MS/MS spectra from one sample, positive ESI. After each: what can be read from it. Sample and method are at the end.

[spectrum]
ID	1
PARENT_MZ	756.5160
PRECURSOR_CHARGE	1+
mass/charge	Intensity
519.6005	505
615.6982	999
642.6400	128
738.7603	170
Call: The ion is C41H75NO9P+. A better scan would help confirm this. Some main peaks are unassigned, so the spectrum may be mixed. Eluted at 40.5 min.

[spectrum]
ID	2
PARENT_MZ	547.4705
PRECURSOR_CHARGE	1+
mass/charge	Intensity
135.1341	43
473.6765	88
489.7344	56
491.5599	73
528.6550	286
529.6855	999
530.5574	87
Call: The ion is C35H63O4+. A better scan would help confirm this. Eluted at 40.9 min.

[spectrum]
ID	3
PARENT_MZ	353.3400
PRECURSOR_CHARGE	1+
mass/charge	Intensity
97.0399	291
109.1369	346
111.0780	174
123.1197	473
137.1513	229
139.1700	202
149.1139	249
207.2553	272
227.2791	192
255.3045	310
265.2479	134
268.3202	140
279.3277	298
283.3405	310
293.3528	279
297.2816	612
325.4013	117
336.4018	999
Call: The ion is C23H45O2+. A better scan would help confirm this. Some main peaks are unassigned, so the spectrum may be mixed. Eluted at 40.4 min.

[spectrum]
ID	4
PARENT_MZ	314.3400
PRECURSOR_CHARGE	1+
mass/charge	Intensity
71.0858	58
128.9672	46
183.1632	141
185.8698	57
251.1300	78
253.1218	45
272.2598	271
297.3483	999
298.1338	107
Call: Best ion formula, uncertain: C20H44NO+. A better scan would help confirm this. Some main peaks are unassigned, so the spectrum may be mixed. Eluted at 40.1 min.

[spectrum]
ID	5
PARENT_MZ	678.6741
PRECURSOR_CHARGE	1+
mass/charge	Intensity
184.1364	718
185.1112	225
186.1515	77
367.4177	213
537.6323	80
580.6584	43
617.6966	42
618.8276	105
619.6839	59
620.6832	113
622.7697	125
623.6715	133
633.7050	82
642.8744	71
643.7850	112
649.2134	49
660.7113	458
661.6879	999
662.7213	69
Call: Best ion formula, uncertain: C44H88NO3+. A better scan would help confirm this. Some main peaks are unassigned, so the spectrum may be mixed. Eluted at 40.8 min.

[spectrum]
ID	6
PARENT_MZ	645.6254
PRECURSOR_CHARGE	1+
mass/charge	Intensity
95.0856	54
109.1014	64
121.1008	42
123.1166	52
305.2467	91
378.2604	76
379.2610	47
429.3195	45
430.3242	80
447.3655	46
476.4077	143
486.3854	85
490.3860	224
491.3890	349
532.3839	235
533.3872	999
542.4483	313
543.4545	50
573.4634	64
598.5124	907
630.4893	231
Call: Low-mass fragments fit 123.1166 C9H15+, 109.1014 C8H13+, 95.0856 C7H11+. Formula: undetermined. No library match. Eluted at 40.6 min.

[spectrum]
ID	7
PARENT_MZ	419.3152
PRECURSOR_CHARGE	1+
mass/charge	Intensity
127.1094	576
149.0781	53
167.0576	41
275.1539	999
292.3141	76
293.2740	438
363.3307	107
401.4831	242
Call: Best ion formula, uncertain: C26H43O4+. A better scan would help confirm this. Some main peaks are unassigned, so the spectrum may be mixed. Eluted at 40.3 min.

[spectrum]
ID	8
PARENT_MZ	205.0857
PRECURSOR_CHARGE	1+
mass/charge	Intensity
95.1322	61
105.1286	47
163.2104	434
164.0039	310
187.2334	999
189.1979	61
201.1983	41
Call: Best ion formula, uncertain: C12H13O3+. Some main peaks are unassigned, so the spectrum may be mixed. Eluted at 40.3 min.

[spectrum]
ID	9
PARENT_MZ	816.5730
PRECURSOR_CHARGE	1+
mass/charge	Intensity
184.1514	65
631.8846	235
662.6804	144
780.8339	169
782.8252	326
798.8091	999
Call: Best ion formula, uncertain: C44H83NO10P+. A better scan would help confirm this. Some main peaks are unassigned, so the spectrum may be mixed. Eluted at 40.7 min.

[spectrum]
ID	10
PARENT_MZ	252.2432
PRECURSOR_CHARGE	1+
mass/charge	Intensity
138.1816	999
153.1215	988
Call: The ion is C15H30N3+. A better scan would help confirm this. Some main peaks are unassigned, so the spectrum may be mixed. Eluted at 40.1 min.

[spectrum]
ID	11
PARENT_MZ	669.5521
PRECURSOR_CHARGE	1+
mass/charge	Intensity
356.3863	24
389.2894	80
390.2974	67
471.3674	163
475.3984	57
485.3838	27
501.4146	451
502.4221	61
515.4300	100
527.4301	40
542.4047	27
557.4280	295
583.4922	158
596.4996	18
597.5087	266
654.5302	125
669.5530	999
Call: Likely inorganic or metal-containing ion. A better scan would help confirm this. Eluted at 40.8 min.

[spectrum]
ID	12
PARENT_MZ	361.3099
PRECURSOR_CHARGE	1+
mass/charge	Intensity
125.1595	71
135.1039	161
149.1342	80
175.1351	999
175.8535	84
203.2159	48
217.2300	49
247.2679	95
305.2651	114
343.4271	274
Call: Best ion formula, uncertain: C24H41O2+. A better scan would help confirm this. Some main peaks are unassigned, so the spectrum may be mixed. Eluted at 40.7 min.

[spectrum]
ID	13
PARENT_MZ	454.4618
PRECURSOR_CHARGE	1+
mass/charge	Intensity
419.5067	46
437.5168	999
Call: Best ion formula, uncertain: C29H60NO2+. Some main peaks are unassigned, so the spectrum may be mixed. Eluted at 40.5 min.

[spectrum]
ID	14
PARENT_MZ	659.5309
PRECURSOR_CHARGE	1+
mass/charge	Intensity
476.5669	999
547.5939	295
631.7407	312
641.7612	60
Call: Likely inorganic or metal-containing ion. Eluted at 40.1 min.

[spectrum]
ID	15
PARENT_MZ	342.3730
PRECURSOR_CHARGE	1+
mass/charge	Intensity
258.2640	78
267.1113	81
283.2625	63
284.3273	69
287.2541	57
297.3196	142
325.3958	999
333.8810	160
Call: Best ion formula, uncertain: C22H48NO+. A better scan would help confirm this. Some main peaks are unassigned, so the spectrum may be mixed. Eluted at 40.2 min.

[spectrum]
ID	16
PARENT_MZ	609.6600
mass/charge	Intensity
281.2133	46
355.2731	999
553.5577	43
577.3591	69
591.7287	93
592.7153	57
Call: Likely siloxane background ion. A better scan would help confirm this. Eluted at 40.6 min.

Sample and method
Source: Homo sapiens
Mass spectrometer: LTQ Orbitrap Velos
Preparation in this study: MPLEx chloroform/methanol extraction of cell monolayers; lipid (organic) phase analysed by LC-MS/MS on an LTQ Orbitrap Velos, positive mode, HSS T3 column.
Treatment: icMERS-CoV infection
Method: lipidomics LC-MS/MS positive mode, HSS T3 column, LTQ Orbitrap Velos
Material: primary human airway epithelial cells
Time: 24 h
Study: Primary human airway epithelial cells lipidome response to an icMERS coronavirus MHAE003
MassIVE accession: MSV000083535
